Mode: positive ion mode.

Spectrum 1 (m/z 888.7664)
mz 184.0722 abund 386
mz 261.2200 abund 257
mz 571.4720 abund 270
mz 573.4871 abund 886 C37H65O4+
mz 575.5029 abund 959 C37H67O4+
mz 597.4865 abund 1335
mz 599.5024 abund 478 C39H67O4+
mz 601.5190 abund 244
mz 787.6028 abund 211
mz 835.7148 abund 374
mz 853.7291 abund 10000 C55H97O6+ (H2O + NH3 lost)
mz 871.7324 abund 205
mz 872.7097 abund 341
mz 880.7171 abund 3657
mz 888.7650 abund 4795 precursor
Tentative composition C55H102NO7+. Elutes at 9.1 min.

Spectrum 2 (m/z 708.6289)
mz 264.2681 abund 1310 C18H34N+
mz 305.2470 abund 743 C20H33O2+
mz 369.3509 abund 4241 C27H45+
mz 370.3550 abund 2874
mz 371.3589 abund 1835
mz 381.3521 abund 1058 C28H45+
mz 387.3613 abund 772 C27H47O+
mz 495.2642 abund 333
mz 551.3286 abund 397
mz 607.3903 abund 446
mz 628.6399 abund 439
mz 646.6505 abund 3792
mz 663.4564 abund 790
mz 664.6595 abund 799
mz 667.2414 abund 383
mz 673.5889 abund 2727 C47H77O2+ (H2O + NH3 lost)
mz 691.5933 abund 547
mz 708.6253 abund 10000 precursor
Tentative composition C47H82NO3+. Elutes at 9.2 min.

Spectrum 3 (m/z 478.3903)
mz 88.1125 abund 10000 C5H14N+
mz 383.3305 abund 1108 C27H43O+ (C2H9NO3 lost)
mz 445.3641 abund 515
mz 478.3878 abund 2312 precursor
Tentative composition C29H52NO4+. Likely class: Steroids and steroid derivatives. Elutes at 9.2 min.

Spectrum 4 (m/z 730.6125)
mz 147.1156 abund 343
mz 161.1310 abund 327
mz 243.2095 abund 332
mz 259.2405 abund 242
mz 319.2226 abund 407
mz 327.2318 abund 352
mz 367.3362 abund 702 C27H43+
mz 369.3500 abund 10000 C27H45+
mz 383.3295 abund 2625 C27H43O+
mz 478.3890 abund 580
mz 687.5668 abund 6108 C47H75O3+ (C2H5N lost)
mz 687.6476 abund 915
mz 695.5751 abund 1073 C49H75O2+ (H2O + NH3 lost)
mz 730.6112 abund 1816 precursor
Probably CE 22:6;O, C49H76O3, as [M+NH4]+. Elutes at 9.2 min.

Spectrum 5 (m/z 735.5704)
mz 88.1123 abund 53
mz 161.1316 abund 53
mz 184.0718 abund 117
mz 303.2328 abund 73 C20H31O2+
mz 349.2135 abund 139
mz 367.2248 abund 494
mz 367.3332 abund 74
mz 369.3513 abund 1445
mz 370.3537 abund 774
mz 672.5762 abund 156
mz 687.5666 abund 231
mz 695.5724 abund 89
mz 717.6365 abund 189
mz 730.6064 abund 147
mz 733.2147 abund 61
mz 735.5696 abund 10000 precursor
Probably CE 22:6;O, C49H76O3, as [M+Na]+. This ion alone may not settle the call. Elutes at 9.2 min.

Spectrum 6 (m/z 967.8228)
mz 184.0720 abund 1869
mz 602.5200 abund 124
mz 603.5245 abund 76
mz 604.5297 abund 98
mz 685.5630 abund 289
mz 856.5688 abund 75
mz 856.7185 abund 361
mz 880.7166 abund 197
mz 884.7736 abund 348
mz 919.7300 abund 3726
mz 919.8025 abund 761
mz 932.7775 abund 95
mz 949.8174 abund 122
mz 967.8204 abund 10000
Tentative composition C57H112N2O7P+. Elutes at 9.2 min.

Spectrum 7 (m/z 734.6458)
mz 161.1308 abund 95
mz 184.0715 abund 699
mz 243.2097 abund 91
mz 303.2307 abund 212 C20H31O2+
mz 367.3355 abund 174 C27H43+
mz 369.3509 abund 4155 C27H45+
mz 383.3640 abund 188 C28H47+
mz 395.3682 abund 156
mz 671.5758 abund 449 C47H75O2+ (C2H9NO lost)
mz 716.6310 abund 498 C49H82NO2+ (H2O lost)
mz 716.6866 abund 324
mz 732.5506 abund 591
mz 732.6271 abund 173
mz 732.6962 abund 527
mz 734.6431 abund 10000 precursor
Tentative composition C49H84NO3+. Elutes at 9.3 min.
Chance of each structure for C49H80O3 [M+NH4]+: CCCCCc1oc(C=CCCCCCCCCC(=O)OC2CCC3(C)C(=CCC4C3CCC3(C)C(C(C)CCCC(C)C)CCC43)C2)c(C)c1C, p=0.21 | none of these, p=0.79

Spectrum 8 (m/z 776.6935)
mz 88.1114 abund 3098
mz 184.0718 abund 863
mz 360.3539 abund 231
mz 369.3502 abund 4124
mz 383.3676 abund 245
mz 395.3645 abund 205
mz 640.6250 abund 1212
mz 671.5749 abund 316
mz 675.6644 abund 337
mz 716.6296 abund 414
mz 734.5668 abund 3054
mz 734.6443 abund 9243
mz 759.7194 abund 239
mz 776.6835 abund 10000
Losses from the precursor: C3H6 to 734.6443. Small ions: 88.1114 C5H14N+. Elutes at 9.3 min.

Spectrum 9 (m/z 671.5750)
mz 147.1161 abund 357
mz 161.1319 abund 353
mz 243.2097 abund 261
mz 303.2315 abund 717 C20H31O2+
mz 360.3503 abund 764
mz 367.3342 abund 539 C27H43+
mz 369.3525 abund 10000 C27H45+
mz 640.6301 abund 4390
mz 671.5779 abund 7627 precursor
Probably CE 20:5, C47H74O2, as [M+H]+. Elutes at 9.3 min.

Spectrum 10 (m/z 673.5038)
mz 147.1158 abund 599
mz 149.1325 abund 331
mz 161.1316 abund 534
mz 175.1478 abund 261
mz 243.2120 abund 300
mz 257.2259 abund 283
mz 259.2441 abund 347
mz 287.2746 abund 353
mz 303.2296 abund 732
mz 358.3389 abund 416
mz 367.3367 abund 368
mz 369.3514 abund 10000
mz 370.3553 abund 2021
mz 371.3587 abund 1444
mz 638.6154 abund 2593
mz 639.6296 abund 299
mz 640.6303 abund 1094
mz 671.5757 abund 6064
Reads as inorganic or metal-containing ion. This scan alone may not settle the call. Elutes at 9.3 min.

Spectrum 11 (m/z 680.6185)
mz 161.1319 abund 220
mz 277.2152 abund 651 C18H29O2+
mz 295.2262 abund 1906 C18H31O3+
mz 337.2736 abund 256
mz 360.3500 abund 1202 C21H46NO3+
mz 369.3518 abund 9771 C27H45+
mz 495.2675 abund 249
mz 551.3314 abund 288
mz 607.3898 abund 338
mz 640.6313 abund 8086
mz 645.6186 abund 675
mz 662.6778 abund 209
mz 663.4534 abund 1151
mz 663.5719 abund 2239
mz 663.6306 abund 300
mz 675.5022 abund 219
mz 675.6627 abund 582
mz 680.6210 abund 10000 precursor
Ion C42H82NO5+, likely [M+NH4]+ of C42H78O5; structure open. This scan alone may not settle the call. Elutes at 9.4 min.

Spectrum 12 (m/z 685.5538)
mz 147.1146 abund 88
mz 177.0887 abund 77
mz 277.2151 abund 134
mz 295.2276 abund 214 C18H31O3+
mz 317.2072 abund 731 C18H30NaO3+
mz 369.3516 abund 1729
mz 370.3510 abund 87
mz 383.3666 abund 573
mz 429.3718 abund 434
mz 495.2621 abund 81
mz 607.3945 abund 117
mz 640.6278 abund 591
mz 645.6226 abund 195
mz 663.4537 abund 229
mz 663.5701 abund 257
mz 680.6199 abund 2400
mz 680.6779 abund 88
mz 685.5532 abund 10000 precursor
Tentative composition C45H74NaO3+. Likely class: Steroids and steroid derivatives. This ion alone may not settle the call. Elutes at 9.4 min.

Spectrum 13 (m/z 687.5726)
mz 147.1157 abund 254
mz 161.1308 abund 277
mz 243.2097 abund 220
mz 301.2154 abund 466 C20H29O2+
mz 319.2269 abund 2798 C20H31O3+
mz 369.3525 abund 10000 C27H45+
mz 685.5552 abund 1838
mz 687.5709 abund 3762 precursor
Tentative composition C47H75O3+. This ion alone may not settle the call. Elutes at 9.4 min.

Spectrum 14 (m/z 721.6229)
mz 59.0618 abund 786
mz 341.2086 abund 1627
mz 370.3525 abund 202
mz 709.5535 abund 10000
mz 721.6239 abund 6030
Tentative composition C47H81N2O3+. This ion alone may not settle the call. Some main peaks are unassigned, so the spectrum may be mixed. Elutes at 9.4 min.

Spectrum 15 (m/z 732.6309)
mz 161.1317 abund 155
mz 184.0718 abund 186
mz 301.2180 abund 196
mz 319.2268 abund 1810 C20H31O3+
mz 341.2064 abund 182
mz 367.3337 abund 154
mz 369.3517 abund 6182 C27H45+
mz 384.3696 abund 223
mz 687.5696 abund 870 C47H75O3+ (C2H7N lost)
mz 697.5974 abund 137
mz 709.5521 abund 2634
mz 721.4679 abund 230
mz 721.4976 abund 187
mz 721.6248 abund 3560
mz 732.6295 abund 10000 precursor
Tentatively the lipid CE 22:5;O (C49H78O3, [M+NH4]+). Elutes at 9.4 min.

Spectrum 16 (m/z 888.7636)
mz 184.0728 abund 1189
mz 277.2161 abund 808 C18H29O2+
mz 491.4102 abund 1226 C31H55O4+
mz 573.4894 abund 302
mz 575.5047 abund 761 C37H67O4+
mz 577.5167 abund 2141 C37H69O4+
mz 589.4836 abund 3408 C37H65O5+
mz 591.4988 abund 1169 C37H67O5+
mz 599.5033 abund 859 C39H67O4+
mz 601.5206 abund 1037 C39H69O4+
mz 615.4984 abund 2786 C39H67O5+
mz 617.5156 abund 355 C39H69O5+
mz 774.6791 abund 816 C52H88NO3+ (C3H14O4 lost)
mz 787.6075 abund 353
mz 788.6171 abund 6230
mz 788.6782 abund 3225 C49H90NO6+ (C6H12O lost)
mz 871.7400 abund 7642 C55H99O7+ (NH3 lost)
mz 888.7653 abund 10000 precursor
Tentative composition C55H102NO7+. Likely class: Glycerolipids. This scan alone may not settle the call. Elutes at 9.5 min.

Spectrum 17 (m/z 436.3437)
mz 121.0281 abund 203
mz 149.0224 abund 10000 C8H5O3+
mz 167.0335 abund 1003 C8H7O4+
mz 279.1575 abund 660 C16H23O4+ (C10H23N lost)
mz 391.2838 abund 2607 C24H39O4+ (C2H7N lost)
mz 436.3415 abund 818 precursor
Ion C26H46NO4+, likely [M+NH4]+ of C26H42O4; structure open. Likely class: Benzene and substituted derivatives. This scan alone may not settle the call. Elutes at 9.5 min.

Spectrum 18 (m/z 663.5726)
mz 147.1150 abund 256
mz 161.1306 abund 302
mz 175.1460 abund 222
mz 243.2095 abund 203
mz 277.2140 abund 1252 C18H29O2+
mz 295.2251 abund 3188 C18H31O3+
mz 369.3507 abund 10000 C27H45+
mz 478.3884 abund 329
mz 479.3918 abund 350
mz 663.5690 abund 2272 precursor
Ion C45H75O3+, likely [M+H]+ of C45H74O3; structure open. Likely class: Steroids and steroid derivatives. Elutes at 9.5 min.
Chance of each structure for C45H74O3 [M+H]+: CCCCCc1oc(CCCCCCC(=O)OC2CCC3(C)C(=CCC4C3CCC3(C)C(C(C)CCCC(C)C)CCC43)C2)c(C)c1C, p=0.14 | none of these, p=0.86

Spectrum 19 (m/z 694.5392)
mz 135.1177 abund 213
mz 147.1172 abund 341
mz 161.1302 abund 267
mz 175.1490 abund 257
mz 179.1412 abund 230
mz 203.1804 abund 216
mz 233.2241 abund 246
mz 243.2111 abund 328
mz 259.2461 abund 218
mz 277.2156 abund 1187 C18H29O2+
mz 287.2755 abund 272
mz 295.2251 abund 1547 C18H31O3+
mz 369.3504 abund 10000 C27H45+
mz 407.2587 abund 226
mz 495.2543 abund 271
mz 579.5336 abund 7930
mz 663.5683 abund 2324
mz 694.5374 abund 1862 precursor
Ion C37H77NO8P+, likely [M+NH4]+ of C37H73O8P; structure open. Likely class: Glycerophospholipids. This scan alone may not settle the call. Elutes at 9.5 min.

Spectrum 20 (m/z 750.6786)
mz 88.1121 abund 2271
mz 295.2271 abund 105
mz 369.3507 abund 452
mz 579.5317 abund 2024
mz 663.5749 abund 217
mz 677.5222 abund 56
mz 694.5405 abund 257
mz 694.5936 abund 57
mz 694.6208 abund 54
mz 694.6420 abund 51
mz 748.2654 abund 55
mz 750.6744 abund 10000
Small ions: 88.1121 C5H14N+. Formula candidates: C50H88NO3+ (80% of fragment height). Elutes at 9.5 min.

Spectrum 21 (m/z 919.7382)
mz 184.0720 abund 642
mz 575.4982 abund 275
mz 599.5021 abund 229
mz 601.5175 abund 190
mz 602.5217 abund 258
mz 604.5369 abund 195
mz 799.5164 abund 202
mz 812.6124 abund 148
mz 840.6582 abund 142
mz 840.7090 abund 316
mz 853.6810 abund 549 C52H94NaO7+ (C5H6 lost)
mz 858.5873 abund 2947
mz 858.7290 abund 4470
mz 858.7922 abund 144
mz 859.5976 abund 343
mz 884.7820 abund 1439
mz 902.7936 abund 206
mz 919.7388 abund 10000 precursor
Tentative composition C57H100NaO7+. Elutes at 9.6 min.

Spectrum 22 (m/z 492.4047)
mz 102.1278 abund 10000
mz 363.1669 abund 213
mz 413.2657 abund 405
mz 429.3709 abund 1747 C29H49O2+ (CH5NO2 lost)
mz 449.3383 abund 432
mz 449.3657 abund 225
mz 475.2961 abund 536
mz 492.4030 abund 2034 precursor
Tentative composition C30H54NO4+. This scan alone may not settle the call. Elutes at 9.6 min.

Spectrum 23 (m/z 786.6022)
mz 184.0724 abund 2118 C5H15NO4P+
mz 758.5690 abund 393 C42H81NO8P+ (C2H4 lost)
mz 784.5829 abund 1831
mz 786.6019 abund 10000 precursor
Tentative composition C44H85NO8P+. Likely class: Glycerophospholipids. Elutes at 9.6 min.

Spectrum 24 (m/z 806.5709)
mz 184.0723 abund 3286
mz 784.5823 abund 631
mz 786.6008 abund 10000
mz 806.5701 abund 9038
Composition C44H82NNaO8P+; not identified further. This ion alone may not settle the call. Elutes at 9.6 min.

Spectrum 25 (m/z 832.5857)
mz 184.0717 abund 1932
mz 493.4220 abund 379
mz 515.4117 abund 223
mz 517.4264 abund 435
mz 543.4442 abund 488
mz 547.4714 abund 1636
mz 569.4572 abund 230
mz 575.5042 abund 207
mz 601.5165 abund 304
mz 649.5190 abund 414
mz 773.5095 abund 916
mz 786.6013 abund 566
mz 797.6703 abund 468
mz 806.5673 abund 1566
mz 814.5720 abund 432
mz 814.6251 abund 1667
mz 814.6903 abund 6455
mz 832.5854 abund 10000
Composition C46H84NNaO8P+; not identified further. This ion alone may not settle the call. Elutes at 9.6 min.

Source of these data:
Species: Mus musculus
Sample: treatment: maternal control diet plus BPA; material: plasma; time: 10 months
Study: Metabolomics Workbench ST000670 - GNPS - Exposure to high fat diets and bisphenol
